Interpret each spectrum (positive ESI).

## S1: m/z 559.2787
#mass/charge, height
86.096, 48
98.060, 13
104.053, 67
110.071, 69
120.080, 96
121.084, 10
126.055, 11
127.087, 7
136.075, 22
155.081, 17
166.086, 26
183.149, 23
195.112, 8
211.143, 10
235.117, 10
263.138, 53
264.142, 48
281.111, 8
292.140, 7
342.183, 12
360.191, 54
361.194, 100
Low-mass fragments fit 155.081 C7H11N2O2+, 136.075 C8H10NO+, 127.087 C6H11N2O+, 126.055 C6H8NO2+, 120.080 C8H10N+, 110.071 C5H8N3+, 98.060 C5H8NO+, 86.096 C5H12N+. Possible markers: 136.075 (tyrosine immonium), 120.080 (phenylalanine immonium), 110.071 (histidine immonium). Observed at 149 s.

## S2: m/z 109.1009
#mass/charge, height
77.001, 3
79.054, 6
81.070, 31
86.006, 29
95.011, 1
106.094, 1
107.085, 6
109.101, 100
The ion is C8H13+. Observed at 151 s.

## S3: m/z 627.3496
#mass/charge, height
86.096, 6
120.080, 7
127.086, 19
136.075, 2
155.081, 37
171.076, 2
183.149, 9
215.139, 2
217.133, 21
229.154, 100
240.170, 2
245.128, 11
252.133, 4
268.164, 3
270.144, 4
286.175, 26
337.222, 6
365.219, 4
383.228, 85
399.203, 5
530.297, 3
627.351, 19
Likely Isoleucine, L-prolyl-phenylalanyl-prolylglycyl-prolyl-, CCC(C)C(NC(=O)C1CCCN1C(=O)CNC(=O)C1CCCN1C(=O)C(Cc1ccccc1)NC(=O)C1CCCN1)C(=O)O or a close isomer (C32H46N6O7, [M+H]+). Confidence 0.72. Observed at 152 s.
Chance of each structure for C32H46N6O7 [M+H]+: Isoleucine, L-prolyl-phenylalanyl-prolylglycyl-prolyl-, CCC(C)C(NC(=O)C1CCCN1C(=O)CNC(=O)C1CCCN1C(=O)C(Cc1ccccc1)NC(=O)C1CCCN1)C(=O)O 0.72; CC(C)CC(NC(=O)C1CCCN1C(=O)CNC(=O)C1CCCN1C(=O)C(Cc1ccccc1)NC(=O)C1CCCN1)C(=O)O (in silico) 0.03; something else 0.25
Annotated peaks: 86.096 = C5H12N+; 120.080 = C8H10N+; 127.086 = C6H11N2O+; 155.081 = C7H11N2O2+; 183.149 = C10H19N2O+; 217.133 = C13H17N2O+; 229.154 = C11H21N2O3+; 245.128 = C14H17N2O2+; 252.133 = C12H18N3O3+; 270.144 = C12H20N3O4+; 286.175 = C13H24N3O4+; 383.228 = C18H31N4O5+; 399.203 = C21H27N4O4+; 627.351 = C32H47N6O7+ precursor

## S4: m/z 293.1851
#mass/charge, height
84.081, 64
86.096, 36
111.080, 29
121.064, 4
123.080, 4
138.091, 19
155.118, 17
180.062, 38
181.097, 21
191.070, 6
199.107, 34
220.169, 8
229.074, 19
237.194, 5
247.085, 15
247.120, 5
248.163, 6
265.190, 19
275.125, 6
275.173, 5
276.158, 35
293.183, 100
Mass differences fit NH3 to 276.158, CO to 265.190. Low-mass fragments fit 155.118 C8H15N2O+, 138.091 C8H12NO+, 123.080 C8H11O+, 121.064 C8H9O+, 111.080 C7H11O+, 86.096 C5H12N+, 84.081 C5H10N+. Possible markers: 86.096 (leucine or isoleucine immonium), 84.081 (lysine or pipecolate immonium). Observed at 161 s.

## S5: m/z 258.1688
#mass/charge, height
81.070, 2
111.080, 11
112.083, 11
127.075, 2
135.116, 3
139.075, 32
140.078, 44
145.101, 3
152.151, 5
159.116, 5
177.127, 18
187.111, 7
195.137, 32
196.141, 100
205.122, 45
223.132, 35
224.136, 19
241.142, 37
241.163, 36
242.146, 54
C13H24NO4+; most likely C13H20O4 as [M+NH4]+. No structure assigned. Much of the strong signal is not assigned to this ion. Observed at 166 s.

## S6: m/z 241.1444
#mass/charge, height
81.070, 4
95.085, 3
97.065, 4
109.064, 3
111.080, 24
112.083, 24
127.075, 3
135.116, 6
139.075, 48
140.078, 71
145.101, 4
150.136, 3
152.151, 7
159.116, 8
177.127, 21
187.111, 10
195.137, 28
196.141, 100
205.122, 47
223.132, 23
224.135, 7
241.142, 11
Low-mass fragments fit 135.116 C10H15+, 111.080 C7H11O+. Observed at 167 s.

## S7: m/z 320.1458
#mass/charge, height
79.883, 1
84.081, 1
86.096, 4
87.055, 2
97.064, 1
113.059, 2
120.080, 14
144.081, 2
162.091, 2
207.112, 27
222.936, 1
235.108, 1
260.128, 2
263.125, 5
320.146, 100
The ion is C15H23NNaO5+. This ion alone may not settle the call. Observed at 169 s.

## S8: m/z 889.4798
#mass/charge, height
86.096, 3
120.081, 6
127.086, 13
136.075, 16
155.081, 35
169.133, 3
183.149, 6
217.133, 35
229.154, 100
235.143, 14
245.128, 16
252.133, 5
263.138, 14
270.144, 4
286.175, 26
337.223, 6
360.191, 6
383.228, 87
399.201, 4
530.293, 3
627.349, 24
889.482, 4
[M+H]+ of C46H64N8O10; a weak lead is CCC(C)C(NC(=O)C1CCCN1C(=O)CNC(=O)C1CCCN1C(=O)C(Cc1ccccc1)NC(=O)C1CCCN1C(=O)C(Cc1ccc(O)cc1)NC(=O)C(N)C(C)C)C(=O)O or something close to it. Confidence 0.51. Observed at 174 s.
Chance of each structure for C46H64N8O10 [M+H]+: CCC(C)C(NC(=O)C1CCCN1C(=O)CNC(=O)C1CCCN1C(=O)C(Cc1ccccc1)NC(=O)C1CCCN1C(=O)C(Cc1ccc(O)cc1)NC(=O)C(N)C(C)C)C(=O)O 0.37; CCC(C)C(NC(=O)C1CCCN1C(=O)CNC(=O)C1CCCN1C(=O)C(Cc1ccccc1)NC(=O)C1CCCN1C(=O)C(NC(=O)C(N)Cc1ccc(O)cc1)C(C)C)C(=O)O (in silico) 0.03; something else 0.60
Annotated peaks: 120.081 = C8H10N+; 127.086 = C6H11N2O+; 136.075 = C8H10NO+; 155.081 = C7H11N2O2+; 183.149 = C10H19N2O+; 217.133 = C13H17N2O+; 229.154 = C11H21N2O3+; 235.143 = C13H19N2O2+; 245.128 = C14H17N2O2+; 252.133 = C12H18N3O3+; 263.138 = C14H19N2O3+; 270.144 = C12H20N3O4+; 286.175 = C13H24N3O4+; 337.223 = C17H29N4O3+; 889.482 = C46H65N8O10+ precursor

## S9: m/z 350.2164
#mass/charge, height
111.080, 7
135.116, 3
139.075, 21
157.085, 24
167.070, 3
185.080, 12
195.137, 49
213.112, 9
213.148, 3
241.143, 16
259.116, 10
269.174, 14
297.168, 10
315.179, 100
Ion formula probably C16H32NO7+. Confidence 0.61. Observed at 181 s.
Annotated peaks: 111.080 = C7H11O+; 139.075 = C8H11O2+; 157.085 = C8H13O3+; 185.080 = C9H13O4+; 241.143 = C13H21O4+; 269.174 = C15H25O4+ loss of CH7NO3; 297.168 = C16H25O5+ loss of 2 H2O + NH3; 315.179 = C16H27O6+ loss of H2O + NH3

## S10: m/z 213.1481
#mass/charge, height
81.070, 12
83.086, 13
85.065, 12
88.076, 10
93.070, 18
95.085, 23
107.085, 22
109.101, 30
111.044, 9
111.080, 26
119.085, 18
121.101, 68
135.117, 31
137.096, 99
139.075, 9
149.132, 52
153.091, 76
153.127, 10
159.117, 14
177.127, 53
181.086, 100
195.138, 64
C12H21O3+; most likely C12H20O3 as [M+H]+. No structure assigned. Confidence 0.96. Observed at 187 s.
Annotated peaks: 81.070 = C6H9+; 83.086 = C6H11+; 85.065 = C5H9O+; 93.070 = C7H9+; 95.085 = C7H11+; 107.085 = C8H11+; 109.101 = C8H13+; 111.044 = C6H7O2+; 111.080 = C7H11O+; 119.085 = C9H11+ loss of C3H10O3; 121.101 = C9H13+ loss of C3H8O3; 135.117 = C10H15+ loss of C2H6O3; 137.096 = C9H13O+ loss of C3H8O2; 139.075 = C8H11O2+ loss of C4H10O; 149.132 = C11H17+ loss of CH2O2 + H2O; 153.091 = C9H13O2+ loss of C3H8O; 153.127 = C10H17O+ loss of C2H4O2; 159.117 = C12H15+ loss of 3 H2O; 177.127 = C12H17O+ loss of 2 H2O; 195.138 = C12H19O2+ loss of H2O

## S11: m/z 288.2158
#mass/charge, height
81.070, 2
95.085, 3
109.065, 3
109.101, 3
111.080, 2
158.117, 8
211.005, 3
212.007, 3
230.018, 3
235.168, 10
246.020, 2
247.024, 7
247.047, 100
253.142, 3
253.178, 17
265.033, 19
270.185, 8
Ion formula probably C15H30NO4+. A better scan would help confirm this. Much of the strong signal is not assigned to this ion. Observed at 200 s.

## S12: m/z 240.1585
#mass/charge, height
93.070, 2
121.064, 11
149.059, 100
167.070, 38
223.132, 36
The ion is C13H22NO3+. Much of the strong signal is not assigned to this ion. Observed at 207 s.

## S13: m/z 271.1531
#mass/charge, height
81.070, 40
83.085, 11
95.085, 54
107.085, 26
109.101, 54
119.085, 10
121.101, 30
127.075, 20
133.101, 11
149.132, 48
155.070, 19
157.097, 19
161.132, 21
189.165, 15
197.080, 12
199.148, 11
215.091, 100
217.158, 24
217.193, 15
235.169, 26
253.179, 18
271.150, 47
C14H23O5+; most likely C14H22O5 as [M+H]+. No structure assigned. Confidence 0.85. Observed at 213 s.
Annotated peaks: 81.070 = C6H9+; 83.085 = C6H11+; 95.085 = C7H11+; 107.085 = C8H11+; 109.101 = C8H13+; 119.085 = C9H11+; 121.101 = C9H13+; 127.075 = C7H11O2+; 133.101 = C10H13+; 149.132 = C11H17+; 155.070 = C8H11O3+; 161.132 = C12H17+; 197.080 = C10H13O4+ loss of C4H10O; 215.091 = C10H15O5+ loss of C4H8

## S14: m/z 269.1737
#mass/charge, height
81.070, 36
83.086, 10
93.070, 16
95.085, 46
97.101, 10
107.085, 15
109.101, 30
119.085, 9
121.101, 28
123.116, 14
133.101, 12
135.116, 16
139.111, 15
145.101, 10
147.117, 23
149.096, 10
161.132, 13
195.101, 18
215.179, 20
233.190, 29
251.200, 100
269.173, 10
The ion is C15H25O4+. Confidence 0.98. Observed at 235 s.
Annotated peaks: 81.070 = C6H9+; 83.086 = C6H11+; 93.070 = C7H9+; 95.085 = C7H11+; 97.101 = C7H13+; 107.085 = C8H11+; 109.101 = C8H13+; 119.085 = C9H11+; 121.101 = C9H13+; 123.116 = C9H15+; 133.101 = C10H13+; 135.116 = C10H15+; 139.111 = C9H15O+; 145.101 = C11H13+; 147.117 = C11H15+; 149.096 = C10H13O+; 161.132 = C12H17+; 195.101 = C11H15O3+ loss of C4H10O; 269.173 = C15H25O4+ precursor

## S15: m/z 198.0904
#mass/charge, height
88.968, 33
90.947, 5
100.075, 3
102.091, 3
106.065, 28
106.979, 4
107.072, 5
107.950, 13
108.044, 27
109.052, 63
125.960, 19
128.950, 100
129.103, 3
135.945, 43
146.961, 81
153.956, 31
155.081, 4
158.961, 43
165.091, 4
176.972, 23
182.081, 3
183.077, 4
Low-mass fragments fit 108.044 C6H6NO+, 106.065 C7H8N+. Observed at 237 s.

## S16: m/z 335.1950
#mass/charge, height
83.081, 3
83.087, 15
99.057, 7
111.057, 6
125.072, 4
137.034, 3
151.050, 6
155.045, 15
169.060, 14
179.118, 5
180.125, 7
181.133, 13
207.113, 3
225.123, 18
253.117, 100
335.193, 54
Low-mass fragments fit 169.060 C7H9N2O3+, 155.045 C6H7N2O3+. Tentative formulas, best first: C18H27N2O4+ (75% of fragment height). Observed at 239 s.

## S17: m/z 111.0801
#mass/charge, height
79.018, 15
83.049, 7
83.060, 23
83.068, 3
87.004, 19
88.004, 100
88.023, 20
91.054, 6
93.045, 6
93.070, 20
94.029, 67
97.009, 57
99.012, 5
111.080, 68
Ion formula probably C7H11O+. May be an in-source fragment. Much of the strong signal is not assigned to this ion. Observed at 246 s.

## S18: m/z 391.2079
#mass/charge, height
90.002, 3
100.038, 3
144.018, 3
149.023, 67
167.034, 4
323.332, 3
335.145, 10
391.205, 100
Mass differences fit C4H8 to 335.145. Observed at 248 s.

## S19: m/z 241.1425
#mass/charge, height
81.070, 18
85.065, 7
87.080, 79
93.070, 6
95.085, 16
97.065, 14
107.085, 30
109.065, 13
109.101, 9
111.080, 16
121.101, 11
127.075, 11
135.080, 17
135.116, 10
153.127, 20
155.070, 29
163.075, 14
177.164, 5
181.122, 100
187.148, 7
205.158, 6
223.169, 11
Ion formula probably C13H21O4+. Confidence 0.83. Observed at 258 s.
Chance of each structure for C13H20O4 [M+H]+: 3,3-dimethyl-1,5-dioxacyclotridec-9-ene-6,13-dione, CC1(C)COC(=O)CCC=CCCC(=O)OC1 0.10; 5,5-dimethyl-3,7-dioxabicyclo[7.2.2]tridecane-2,8-dione, CC1(C)COC(=O)C2CCC(CC2)C(=O)OC1 0.04; something else 0.86
Annotated peaks: 81.070 = C6H9+; 85.065 = C5H9O+; 87.080 = C5H11O+; 93.070 = C7H9+; 95.085 = C7H11+; 97.065 = C6H9O+; 107.085 = C8H11+; 109.065 = C7H9O+; 109.101 = C8H13+; 111.080 = C7H11O+; 121.101 = C9H13+; 127.075 = C7H11O2+; 135.080 = C9H11O+; 135.116 = C10H15+; 153.127 = C10H17O+ loss of C3H4O3; 155.070 = C8H11O3+ loss of C5H10O; 163.075 = C10H11O2+ loss of C3H10O2; 181.122 = C11H17O2+ loss of C2H4O2

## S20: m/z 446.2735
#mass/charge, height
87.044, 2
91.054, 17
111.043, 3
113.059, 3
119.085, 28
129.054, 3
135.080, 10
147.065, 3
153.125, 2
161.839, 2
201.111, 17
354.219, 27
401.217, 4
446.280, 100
Mass differences fit C2H7N to 401.217. Low-mass fragments fit 135.080 C9H11O+, 129.054 C6H9O3+, 119.085 C9H11+, 91.054 C7H7+, 87.044 C4H7O2+. Possible markers: 91.054 (benzyl or tropylium). Observed at 260 s.

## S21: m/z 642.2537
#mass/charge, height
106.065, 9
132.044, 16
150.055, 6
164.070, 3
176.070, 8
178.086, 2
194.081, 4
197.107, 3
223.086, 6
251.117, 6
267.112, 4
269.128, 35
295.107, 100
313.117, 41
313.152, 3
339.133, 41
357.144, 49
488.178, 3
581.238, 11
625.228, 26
Ion formula probably C34H36N5O8+. Confidence 0.70. Observed at 267 s.
Chance of each structure for C34H32N4O8 [M+NH4]+: O=C1Nc2ccc(cc2)Cc2ccc(cc2)NC(=O)OCCOC(=O)Nc2ccc(cc2)Cc2ccc(cc2)NC(=O)OCCO1 (in silico) 0.11; something else 0.89
Annotated peaks: 106.065 = C7H8N+; 132.044 = C8H6NO+; 150.055 = C8H8NO2+; 176.070 = C10H10NO2+; 223.086 = C14H11N2O+; 251.117 = C16H15N2O+; 267.112 = C16H15N2O2+; 269.128 = C16H17N2O2+; 295.107 = C17H15N2O3+; 313.117 = C17H17N2O4+; 339.133 = C19H19N2O4+; 357.144 = C19H21N2O5+; 581.238 = C33H33N4O6+ loss of CH3NO2; 625.228 = C34H33N4O8+ loss of NH3

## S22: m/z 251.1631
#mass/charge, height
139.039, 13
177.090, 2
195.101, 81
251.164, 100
[M+H]+ of C15H22O3; best candidate, uncertain: 3,5-Di-Tert-Butyl-4-Hydroxybenzoic Acid, CC(C)(C)c1cc(C(=O)O)cc(C(C)(C)C)c1O. Likely class: Benzene and substituted derivatives. Confidence 0.57. Observed at 273 s.
Chance of each structure for C15H22O3 [M+H]+: 3,5-Di-Tert-Butyl-4-Hydroxybenzoic Acid, CC(C)(C)c1cc(C(=O)O)cc(C(C)(C)C)c1O 0.57; something else 0.43
Annotated peaks: 139.039 = C7H7O3+; 195.101 = C11H15O3+ loss of C4H8; 251.164 = C15H23O3+ precursor

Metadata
Organism: Homo sapiens
Instrument: Q Exactive
Sample: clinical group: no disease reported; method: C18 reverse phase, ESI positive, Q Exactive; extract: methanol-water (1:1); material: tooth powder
Title: phase2 1000 teeth
